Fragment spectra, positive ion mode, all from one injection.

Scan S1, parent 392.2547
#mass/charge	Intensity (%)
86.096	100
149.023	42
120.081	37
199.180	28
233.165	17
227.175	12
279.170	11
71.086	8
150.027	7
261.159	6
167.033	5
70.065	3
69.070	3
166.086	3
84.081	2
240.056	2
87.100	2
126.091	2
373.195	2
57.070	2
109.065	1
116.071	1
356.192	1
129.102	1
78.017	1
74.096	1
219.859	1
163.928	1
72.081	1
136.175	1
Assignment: [M+H]+ of C21H33N3O4; a weak lead is Leu-Phe-Ile, CCC(C)C(NC(=O)C(Cc1ccccc1)NC(=O)C(N)CC(C)C)C(=O)O or something close to it. (p = 0.53). RT = 3.3 min.
Ranked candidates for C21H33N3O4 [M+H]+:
  Ile-Phe-Ile, CCC(C)C(N)C(=O)NC(Cc1ccccc1)C(=O)NC(C(=O)O)C(C)CC (0.09)
  Leu-Phe-Ile, CCC(C)C(NC(=O)C(Cc1ccccc1)NC(=O)C(N)CC(C)C)C(=O)O (0.07)
  Leu-Phe-Leu, CC(C)CC(N)C(=O)NC(Cc1ccccc1)C(=O)NC(CC(C)C)C(=O)O (0.05)
  Ile-Phe-Leu, CCC(C)C(N)C(=O)NC(Cc1ccccc1)C(=O)NC(CC(C)C)C(=O)O (0.03)
  something else (0.76)
Peak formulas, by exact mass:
  279.170 = C15H23N2O3+
  261.159 = C15H21N2O2+
  233.165 = C14H21N2O+
  227.175 = C12H23N2O2+
  199.180 = C11H23N2O+
  167.033 = C8H7O4+
  149.023 = C8H5O3+
  120.081 = C8H10N+
  86.096 = C5H12N+
  71.086 = C5H11+

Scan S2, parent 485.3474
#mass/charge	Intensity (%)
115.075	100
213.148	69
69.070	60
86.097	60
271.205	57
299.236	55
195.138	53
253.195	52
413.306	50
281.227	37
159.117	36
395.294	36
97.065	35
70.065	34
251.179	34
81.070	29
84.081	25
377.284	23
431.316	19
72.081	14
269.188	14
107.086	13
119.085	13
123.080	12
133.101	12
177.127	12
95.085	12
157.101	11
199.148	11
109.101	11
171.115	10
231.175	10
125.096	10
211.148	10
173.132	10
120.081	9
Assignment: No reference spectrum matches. Ranked ion formulas (unconfirmed): C28H45N4O3+ (100% of fragment height). Precursor loses 3 H2O to 431.316. Small ions: 173.132 C13H17+, 159.117 C12H15+, 157.101 C12H13+, 133.101 C10H13+, 120.081 C8H10N+, 119.085 C9H11+, 109.101 C8H13+, 107.086 C8H11+, 97.065 C6H9O+, 95.085 C7H11+, 86.097 C5H12N+, 84.081 C5H10N+, 81.070 C6H9+, 72.081 C4H10N+, 70.065 C4H8N+, 69.070 C5H9+. Possible markers: 86.097 (leucine or isoleucine immonium), 84.081 (lysine or pipecolate immonium), 70.065 (proline immonium). RT = 3.3 min

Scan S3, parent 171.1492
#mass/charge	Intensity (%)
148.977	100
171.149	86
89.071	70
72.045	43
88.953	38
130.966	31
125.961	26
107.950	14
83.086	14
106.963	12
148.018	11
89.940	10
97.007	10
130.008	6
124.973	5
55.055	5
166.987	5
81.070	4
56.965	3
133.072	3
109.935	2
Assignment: Best ion formula, uncertain: C9H19N2O+. Some main peaks are unassigned, so the spectrum may be mixed. RT = 3.3 min

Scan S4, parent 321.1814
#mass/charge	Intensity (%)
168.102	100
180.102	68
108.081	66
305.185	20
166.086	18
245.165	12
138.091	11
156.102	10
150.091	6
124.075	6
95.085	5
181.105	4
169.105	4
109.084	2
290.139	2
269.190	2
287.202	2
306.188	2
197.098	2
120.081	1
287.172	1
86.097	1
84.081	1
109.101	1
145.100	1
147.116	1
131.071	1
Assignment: Best ion formula, uncertain: C17H25N2O4+. A better scan would help confirm this. (p = 0.75). RT = 3.3 min.
Peak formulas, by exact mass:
  245.165 = C15H21N2O+
  180.102 = C10H14NO2+
  168.102 = C9H14NO2+
  166.086 = C9H12NO2+
  156.102 = C8H14NO2+
  150.091 = C9H12NO+
  138.091 = C8H12NO+
  124.075 = C7H10NO+
  108.081 = C7H10N+
  95.085 = C7H11+

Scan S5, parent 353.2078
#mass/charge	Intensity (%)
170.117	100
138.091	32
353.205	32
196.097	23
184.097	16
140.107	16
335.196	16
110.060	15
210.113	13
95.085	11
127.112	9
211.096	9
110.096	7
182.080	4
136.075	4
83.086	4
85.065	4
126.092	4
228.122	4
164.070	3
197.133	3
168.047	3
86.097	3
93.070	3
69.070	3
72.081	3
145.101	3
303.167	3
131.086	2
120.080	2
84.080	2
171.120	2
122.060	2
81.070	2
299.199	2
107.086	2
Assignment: Best ion formula, uncertain: C18H29N2O5+. A better scan would help confirm this. (p = 0.87). RT = 3.4 min.
Peak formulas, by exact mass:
  353.205 = C18H29N2O5+ (precursor)
  335.196 = C18H27N2O4+
  211.096 = C11H15O4+
  210.113 = C11H16NO3+
  196.097 = C10H14NO3+
  184.097 = C9H14NO3+
  182.080 = C9H12NO3+
  170.117 = C9H16NO2+
  140.107 = C8H14NO+
  138.091 = C8H12NO+
  136.075 = C8H10NO+
  127.112 = C8H15O+
  110.096 = C7H12N+
  110.060 = C6H8NO+
  95.085 = C7H11+

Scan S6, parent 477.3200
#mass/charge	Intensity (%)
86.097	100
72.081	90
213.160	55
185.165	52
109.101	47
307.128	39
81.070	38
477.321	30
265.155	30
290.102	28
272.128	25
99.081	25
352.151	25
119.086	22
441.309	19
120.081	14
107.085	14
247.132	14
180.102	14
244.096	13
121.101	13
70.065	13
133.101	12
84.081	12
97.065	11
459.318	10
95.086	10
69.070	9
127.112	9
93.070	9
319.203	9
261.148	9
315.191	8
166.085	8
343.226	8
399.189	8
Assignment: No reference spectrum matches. No confident formula. Small ions: 133.101 C10H13+, 127.112 C8H15O+, 121.101 C9H13+, 120.081 C8H10N+, 119.086 C9H11+, 109.101 C8H13+, 107.085 C8H11+, 99.081 C6H11O+, 97.065 C6H9O+, 95.086 C7H11+, 93.070 C7H9+, 86.097 C5H12N+, 84.081 C5H10N+, 81.070 C6H9+, 72.081 C4H10N+, 70.065 C4H8N+, 69.070 C5H9+. Possible markers: 86.097 (leucine or isoleucine immonium). RT = 3.4 min

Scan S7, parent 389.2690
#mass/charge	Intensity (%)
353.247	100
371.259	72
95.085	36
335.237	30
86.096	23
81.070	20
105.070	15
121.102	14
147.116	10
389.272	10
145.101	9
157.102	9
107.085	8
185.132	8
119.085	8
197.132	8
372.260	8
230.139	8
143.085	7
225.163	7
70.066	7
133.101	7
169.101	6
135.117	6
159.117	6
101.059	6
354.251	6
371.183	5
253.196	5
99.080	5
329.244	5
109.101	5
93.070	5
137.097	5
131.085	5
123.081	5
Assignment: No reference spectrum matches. No confident formula. Precursor loses H2O to 371.259, 2 H2O to 353.247, 3 H2O to 335.237. Small ions: 169.101 C13H13+, 159.117 C12H15+, 157.102 C12H13+, 147.116 C11H15+, 145.101 C11H13+, 143.085 C11H11+, 135.117 C10H15+, 133.101 C10H13+, 121.102 C9H13+, 119.085 C9H11+, 109.101 C8H13+, 107.085 C8H11+, 105.070 C8H9+, 95.085 C7H11+, 93.070 C7H9+, 86.096 C5H12N+, 81.070 C6H9+, 70.066 C4H8N+. Possible markers: 86.096 (leucine or isoleucine immonium). RT = 3.4 min

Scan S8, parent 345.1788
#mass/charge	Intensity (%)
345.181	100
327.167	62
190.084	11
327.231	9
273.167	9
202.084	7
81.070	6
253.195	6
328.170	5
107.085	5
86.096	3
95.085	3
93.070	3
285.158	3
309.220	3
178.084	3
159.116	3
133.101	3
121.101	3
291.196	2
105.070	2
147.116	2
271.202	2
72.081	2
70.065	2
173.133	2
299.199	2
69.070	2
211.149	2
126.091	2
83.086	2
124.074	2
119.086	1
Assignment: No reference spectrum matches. No confident formula. Small ions: 107.085 C8H11+, 95.085 C7H11+, 86.096 C5H12N+, 81.070 C6H9+. RT = 3.4 min

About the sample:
Organism or sample type: Rattus norvegicus
Instrument: maXis
Material: feces
Method: C18 reverse-phase LC-MS/MS, positive polarity
Dataset: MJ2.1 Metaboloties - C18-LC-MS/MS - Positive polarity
